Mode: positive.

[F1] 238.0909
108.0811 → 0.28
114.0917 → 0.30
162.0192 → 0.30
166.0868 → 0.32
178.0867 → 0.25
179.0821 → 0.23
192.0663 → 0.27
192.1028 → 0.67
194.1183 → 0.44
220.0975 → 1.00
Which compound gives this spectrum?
By mass alone: 114.0917 C6H12NO+, 108.0811 C7H10N+. CE 30.

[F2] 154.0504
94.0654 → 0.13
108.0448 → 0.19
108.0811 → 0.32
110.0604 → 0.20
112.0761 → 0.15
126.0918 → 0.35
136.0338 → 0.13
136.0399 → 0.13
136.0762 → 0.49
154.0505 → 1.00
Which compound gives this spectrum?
Likely formula C7H7NO3 ([M+H]+, ion C7H8NO3+). CE 40.

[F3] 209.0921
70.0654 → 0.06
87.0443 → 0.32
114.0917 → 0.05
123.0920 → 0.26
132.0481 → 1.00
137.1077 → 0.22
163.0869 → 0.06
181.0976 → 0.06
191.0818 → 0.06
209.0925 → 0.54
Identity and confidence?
Tentative composition C10H13N2O3+. CE 30.

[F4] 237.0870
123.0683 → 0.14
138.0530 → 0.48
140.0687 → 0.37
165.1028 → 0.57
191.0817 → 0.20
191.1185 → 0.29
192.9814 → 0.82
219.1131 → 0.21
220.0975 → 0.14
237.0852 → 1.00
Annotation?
Neutral losses: CH2O2 to 191.0817. By mass alone: 165.1028 C9H13N2O+. CE 30.

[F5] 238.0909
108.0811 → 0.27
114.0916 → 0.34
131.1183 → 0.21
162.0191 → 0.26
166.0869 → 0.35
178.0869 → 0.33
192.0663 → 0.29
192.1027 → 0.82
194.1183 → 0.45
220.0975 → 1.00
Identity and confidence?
By mass alone: 114.0916 C6H12NO+, 108.0811 C7H10N+. CE 30.

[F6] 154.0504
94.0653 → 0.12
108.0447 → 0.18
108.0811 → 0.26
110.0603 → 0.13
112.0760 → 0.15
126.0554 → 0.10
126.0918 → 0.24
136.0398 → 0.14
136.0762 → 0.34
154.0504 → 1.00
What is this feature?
Likely formula C7H7NO3 ([M+H]+, ion C7H8NO3+). CE 40.

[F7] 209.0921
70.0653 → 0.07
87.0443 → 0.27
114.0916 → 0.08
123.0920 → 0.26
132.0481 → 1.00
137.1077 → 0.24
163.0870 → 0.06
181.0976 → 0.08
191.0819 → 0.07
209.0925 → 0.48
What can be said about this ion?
Tentative composition C10H13N2O3+. CE 30.

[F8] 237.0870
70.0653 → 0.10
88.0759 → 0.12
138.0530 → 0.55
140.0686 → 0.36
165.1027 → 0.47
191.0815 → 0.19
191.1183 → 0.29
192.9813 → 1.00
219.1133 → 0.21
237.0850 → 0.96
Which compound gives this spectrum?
Tentative composition C11H13N2O4+. The call may need more than this one scan. CE 30.

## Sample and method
Instrument: Thermo Orbitrap Exploris 480
Extract: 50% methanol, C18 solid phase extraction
Material: feces
Clinical group: healthy control
Sample metadata: chromatography: Reversed phase; CORTECS UPLC T3 (50 x 2.1mm, 1.6um); sample source: Fecal sample; condition: Control
Data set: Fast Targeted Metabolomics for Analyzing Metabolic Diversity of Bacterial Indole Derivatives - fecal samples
